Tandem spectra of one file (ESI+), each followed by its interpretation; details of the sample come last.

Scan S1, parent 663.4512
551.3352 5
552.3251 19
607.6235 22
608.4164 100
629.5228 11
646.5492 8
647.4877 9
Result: [M+H]+ of C42H63O4P, probably Tris(2,4-di-tert-butylphenyl)phosphate, CC(C)(C)c1ccc(OP(=O)(Oc2ccc(C(C)(C)C)cc2C(C)(C)C)Oc2ccc(C(C)(C)C)cc2C(C)(C)C)c(C(C)(C)C)c1. Class: Organic phosphoric acids and derivatives. A better scan would help confirm this. Confidence 0.77. tR 22.7 min.
Chance of each structure for C42H63O4P [M+H]+: 0.77 Tris(2,4-di-tert-butylphenyl)phosphate, CC(C)(C)c1ccc(OP(=O)(Oc2ccc(C(C)(C)C)cc2C(C)(C)C)Oc2ccc(C(C)(C)C)cc2C(C)(C)C)c(C(C)(C)C)c1; 0.23 something else

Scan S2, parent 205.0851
104.0477 12
145.0284 10 C9H5O2+ (C3H8O lost)
149.0585 100 C9H9O2+ (C3H4O lost)
162.9473 10
187.1623 7
Result: Tentative composition C12H13O3+. A better scan would help confirm this. Confidence 0.72. tR 23.2 min.
Chance of each structure for C12H12O3 [M+H]+: 0.31 2,2-Dimethyl-2H-chromene-6-carboxylic acid, CC1(C)C=Cc2cc(C(=O)O)ccc2O1; 0.69 something else

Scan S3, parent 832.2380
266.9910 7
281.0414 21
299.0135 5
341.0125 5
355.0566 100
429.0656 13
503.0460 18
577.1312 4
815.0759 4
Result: Reads as siloxane background ion. A better scan would help confirm this. Confidence 0.93. tR 23.4 min.

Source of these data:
Mass spectrometer: LTQ Velos ETD
This injection: method: lipidomics LC-MS/MS positive mode; run type: blank
Data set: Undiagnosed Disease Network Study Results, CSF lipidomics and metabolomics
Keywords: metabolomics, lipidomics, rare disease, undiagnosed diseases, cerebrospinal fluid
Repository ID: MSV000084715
